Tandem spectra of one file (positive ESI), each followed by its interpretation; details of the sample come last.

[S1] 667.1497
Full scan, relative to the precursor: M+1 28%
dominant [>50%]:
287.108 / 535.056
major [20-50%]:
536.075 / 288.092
Formula candidates: C27H32NaO18+ (score 0.20, explains 97%). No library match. RT 46.7 min. Collision energy 35.

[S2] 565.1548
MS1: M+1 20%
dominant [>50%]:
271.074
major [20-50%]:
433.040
Best ion formula, uncertain: C26H29O14+. A better scan would help confirm this. RT 46.7 min. Collision energy 35.

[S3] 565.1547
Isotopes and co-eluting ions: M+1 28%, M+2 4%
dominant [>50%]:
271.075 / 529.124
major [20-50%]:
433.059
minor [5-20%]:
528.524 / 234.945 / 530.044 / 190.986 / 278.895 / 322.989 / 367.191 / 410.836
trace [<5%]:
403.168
Composition C26H29O14+; not identified further. A better scan would help confirm this. RT 47.7 min. Collision energy 35.

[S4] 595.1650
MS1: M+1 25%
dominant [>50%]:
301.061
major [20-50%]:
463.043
Composition C27H31O15+; not identified further. A better scan would help confirm this. Much of the strong signal is not assigned to this ion. RT 47.0 min. Collision energy 35.

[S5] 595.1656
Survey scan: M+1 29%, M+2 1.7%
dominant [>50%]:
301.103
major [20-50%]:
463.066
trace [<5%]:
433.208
Best ion formula, uncertain: C27H31O15+. The call may need more than this one scan. RT 47.5 min. Collision energy 35.

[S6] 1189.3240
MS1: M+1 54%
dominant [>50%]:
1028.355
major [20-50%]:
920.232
Best ion formula, uncertain: C54H61O30+. A better scan would help confirm this. RT 46.6 min. Collision energy 35.

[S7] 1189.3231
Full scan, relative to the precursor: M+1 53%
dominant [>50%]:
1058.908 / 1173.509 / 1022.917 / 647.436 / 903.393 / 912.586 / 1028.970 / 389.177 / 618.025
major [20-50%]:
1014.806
Best ion formula, uncertain: C54H61O30+. Much of the strong signal is not assigned to this ion. RT 46.6 min. Collision energy 35.

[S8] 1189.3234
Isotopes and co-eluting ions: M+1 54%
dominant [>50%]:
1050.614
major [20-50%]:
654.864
Best ion formula, uncertain: C54H61O30+. A better scan would help confirm this. Much of the strong signal is not assigned to this ion. RT 47.0 min. Collision energy 35.

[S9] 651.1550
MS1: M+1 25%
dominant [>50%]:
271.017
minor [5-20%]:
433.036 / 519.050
Formula candidates: C23H32N4O16P+ (score 0.09, explains 94%). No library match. RT 47.8 min. Collision energy 35.

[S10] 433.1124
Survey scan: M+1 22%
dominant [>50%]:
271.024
Composition C21H21O10+; not identified further. (p = 0.90). RT 47.6 min. Collision energy 35.

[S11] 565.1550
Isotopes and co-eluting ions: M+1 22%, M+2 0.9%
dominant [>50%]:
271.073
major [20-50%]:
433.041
Composition C26H29O14+; not identified further. A better scan would help confirm this. RT 47.2 min. Collision energy 35.

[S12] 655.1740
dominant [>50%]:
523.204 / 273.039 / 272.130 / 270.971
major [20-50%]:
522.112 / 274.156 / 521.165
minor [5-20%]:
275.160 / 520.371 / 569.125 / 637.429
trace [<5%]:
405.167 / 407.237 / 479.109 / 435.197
Formula candidates: C24H36N2O17P+ (score 0.09, explains 86%). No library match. The spectrum may be mixed. RT 48.1 min. Collision energy 35.

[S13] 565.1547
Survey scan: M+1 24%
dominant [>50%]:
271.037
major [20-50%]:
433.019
Best ion formula, uncertain: C26H29O14+. A better scan would help confirm this. RT 46.6 min. Collision energy 35.

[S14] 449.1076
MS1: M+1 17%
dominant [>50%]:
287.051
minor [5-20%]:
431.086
Best ion formula, uncertain: C21H21O11+. Much of the strong signal is not assigned to this ion. RT 46.6 min. Collision energy 35.

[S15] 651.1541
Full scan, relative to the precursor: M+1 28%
dominant [>50%]:
271.060 [C15H11O5+] / 519.087
minor [5-20%]:
565.027 / 433.087
Composition C29H31O17+; not identified further. A better scan would help confirm this. (p = 0.98). RT 48.4 min. Collision energy 35.

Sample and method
Listed for the study as a whole: Petroselinum crispum, blank sample
Acquired on: LTQ-FT (Thermo Fisher Scientific)
This injection: cultivar: Paramount; treatment: greenhouse grown, 15N labeled; tissue: shoot; organism: Petroselinum crispum
Study: LC-MS analysis of parsley
Repository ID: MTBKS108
